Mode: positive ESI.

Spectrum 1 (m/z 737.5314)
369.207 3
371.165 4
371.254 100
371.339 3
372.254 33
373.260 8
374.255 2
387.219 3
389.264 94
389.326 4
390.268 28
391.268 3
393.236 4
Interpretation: Candidate ion formulas, none certain: C41H73N2O9+ (score 0.21, explains 86%). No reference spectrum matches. Retention 418 s.

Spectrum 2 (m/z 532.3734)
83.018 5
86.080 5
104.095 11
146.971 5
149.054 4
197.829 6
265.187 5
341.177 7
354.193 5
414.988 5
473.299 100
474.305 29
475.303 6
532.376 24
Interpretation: Tentatively the lipid LPC O-18:0 (C26H56NO6P, [M+Na]+). (p = 0.58). Retention 441 s.
Peak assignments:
  473.299 C23H47NaO6P+ loss of C3H9N
  532.376 precursor

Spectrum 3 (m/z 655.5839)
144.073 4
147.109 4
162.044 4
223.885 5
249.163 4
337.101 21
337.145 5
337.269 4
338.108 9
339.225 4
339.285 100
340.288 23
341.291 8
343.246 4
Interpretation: Ion formula probably C38H80NaO6+. This scan alone may not settle the call. Retention 485 s.

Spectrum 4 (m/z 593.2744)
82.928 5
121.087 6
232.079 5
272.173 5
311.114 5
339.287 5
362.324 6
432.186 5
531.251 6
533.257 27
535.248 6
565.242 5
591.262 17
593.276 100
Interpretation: Ion formula probably C35H37N4O5+. (p = 0.59). Retention 485 s.
Peak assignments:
  121.087 C5H13O3+
  232.079 C7H12N4O5+•
  311.114 C16H15N4O3+
  531.251 C34H33N3O3+•
  533.257 C33H33N4O3+ loss of C2H4O2
  565.242 C33H33N4O5+ loss of C2H4
  593.276 precursor

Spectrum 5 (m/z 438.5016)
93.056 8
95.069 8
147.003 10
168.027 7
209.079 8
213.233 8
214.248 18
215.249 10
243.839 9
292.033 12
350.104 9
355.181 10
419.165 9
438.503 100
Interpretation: Ion formula probably C30H64N+. This scan alone may not settle the call. Retention 528 s.

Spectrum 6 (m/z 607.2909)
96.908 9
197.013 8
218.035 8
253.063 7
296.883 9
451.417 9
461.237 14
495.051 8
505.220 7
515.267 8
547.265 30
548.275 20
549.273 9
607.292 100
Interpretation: Ion formula probably C36H39N4O5+. This scan alone may not settle the call. Retention 529 s.

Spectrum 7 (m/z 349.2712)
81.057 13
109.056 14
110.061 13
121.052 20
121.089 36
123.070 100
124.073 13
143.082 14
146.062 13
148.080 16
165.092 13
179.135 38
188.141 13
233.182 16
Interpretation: Fragments with one fitting formula: 143.082 C6H11N2O2+. Formula: undetermined. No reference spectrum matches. Retention 545 s.

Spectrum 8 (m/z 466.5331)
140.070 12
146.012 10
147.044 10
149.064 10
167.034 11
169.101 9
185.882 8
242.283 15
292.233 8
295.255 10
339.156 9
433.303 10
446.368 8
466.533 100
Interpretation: Ion formula probably C32H68N+. This scan alone may not settle the call. Retention 553 s.

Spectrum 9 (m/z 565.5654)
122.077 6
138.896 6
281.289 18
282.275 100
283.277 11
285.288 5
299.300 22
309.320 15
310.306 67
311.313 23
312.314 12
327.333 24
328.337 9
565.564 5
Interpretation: Composition C36H73N2O2+; not identified further. This scan alone may not settle the call. Some main peaks are unassigned, so the spectrum may be mixed. Retention 631 s.

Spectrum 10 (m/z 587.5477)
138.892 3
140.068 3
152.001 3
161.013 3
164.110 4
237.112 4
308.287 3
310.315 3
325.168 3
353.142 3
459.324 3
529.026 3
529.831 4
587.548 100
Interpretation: Ion formula probably C36H72N2NaO2+. Another ion of the same compound would help confirm this. Retention 634 s.

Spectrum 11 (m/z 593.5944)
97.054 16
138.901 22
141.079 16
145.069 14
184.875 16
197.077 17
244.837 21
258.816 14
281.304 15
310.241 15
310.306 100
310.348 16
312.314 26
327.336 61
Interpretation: Ion formula probably C38H77N2O2+. This scan alone may not settle the call. Some main peaks are unassigned, so the spectrum may be mixed. Retention 636 s.

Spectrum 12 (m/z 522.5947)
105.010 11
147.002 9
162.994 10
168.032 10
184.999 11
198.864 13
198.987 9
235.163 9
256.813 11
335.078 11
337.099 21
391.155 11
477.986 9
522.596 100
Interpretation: Ion formula probably C36H76N+. This scan alone may not settle the call. Retention 657 s.

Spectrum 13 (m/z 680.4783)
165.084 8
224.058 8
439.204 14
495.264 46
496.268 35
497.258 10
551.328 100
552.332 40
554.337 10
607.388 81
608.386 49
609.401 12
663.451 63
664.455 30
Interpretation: Ion formula probably C42H67NO4P+. Likely class: Organic phosphoric acids and derivatives. (p = 0.59). Retention 665 s.
Peak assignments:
  439.204 C26H32O4P+
  495.264 C30H40O4P+
  551.328 C34H48O4P+
  607.388 C38H56O4P+ loss of C4H11N
  608.386 C37H55NO4P+ loss of C5H12
  663.451 C42H64O4P+ loss of NH3

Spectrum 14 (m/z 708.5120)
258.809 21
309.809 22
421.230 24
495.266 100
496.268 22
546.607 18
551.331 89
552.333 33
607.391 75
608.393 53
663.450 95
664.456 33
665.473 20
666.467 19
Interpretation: Neutral losses: C3H6 to 666.467. Formula: undetermined. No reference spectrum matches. Retention 667 s.

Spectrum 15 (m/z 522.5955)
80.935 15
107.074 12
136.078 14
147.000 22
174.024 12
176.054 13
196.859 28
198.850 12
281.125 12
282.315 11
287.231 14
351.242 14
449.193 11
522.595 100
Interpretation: Ion formula probably C36H76N+. Some main peaks are unassigned, so the spectrum may be mixed. Retention 688 s.

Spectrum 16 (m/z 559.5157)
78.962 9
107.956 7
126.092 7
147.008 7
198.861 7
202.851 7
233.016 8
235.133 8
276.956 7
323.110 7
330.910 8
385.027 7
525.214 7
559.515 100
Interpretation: Ion formula probably C34H68N2NaO2+. Another ion of the same compound would help confirm this. Retention 730 s.

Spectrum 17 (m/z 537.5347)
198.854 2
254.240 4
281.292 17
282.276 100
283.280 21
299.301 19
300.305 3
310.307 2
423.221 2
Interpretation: Ion formula probably C34H69N2O2+. This scan alone may not settle the call. Some main peaks are unassigned, so the spectrum may be mixed. Retention 735 s.

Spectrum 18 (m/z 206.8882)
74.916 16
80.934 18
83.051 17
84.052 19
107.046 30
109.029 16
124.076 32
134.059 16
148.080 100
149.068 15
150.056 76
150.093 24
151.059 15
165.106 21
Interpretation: Formula: undetermined. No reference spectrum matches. Retention 756 s.

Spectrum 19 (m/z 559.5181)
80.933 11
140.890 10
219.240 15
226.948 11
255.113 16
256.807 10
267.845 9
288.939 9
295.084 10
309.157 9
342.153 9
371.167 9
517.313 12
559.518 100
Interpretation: Ion formula probably C34H68N2NaO2+. Another ion of the same compound would help confirm this. Retention 766 s.

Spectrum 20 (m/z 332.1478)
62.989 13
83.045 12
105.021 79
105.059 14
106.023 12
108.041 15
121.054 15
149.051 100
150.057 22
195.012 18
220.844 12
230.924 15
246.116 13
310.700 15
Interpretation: Ion formula probably C18H22NO5+. This scan alone may not settle the call. Some main peaks are unassigned, so the spectrum may be mixed. Retention 819 s.

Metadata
Species named by the depositors: Porites
Instrument: maXis
Study design: Metabolomics of coral and algal interface samples, with Porites coral listed as the organism. Blanks and pooled QC runs are included.
Method: maXis QTOF
Data set: Coral Interface Metabolomics
Keywords: Coral
Accession: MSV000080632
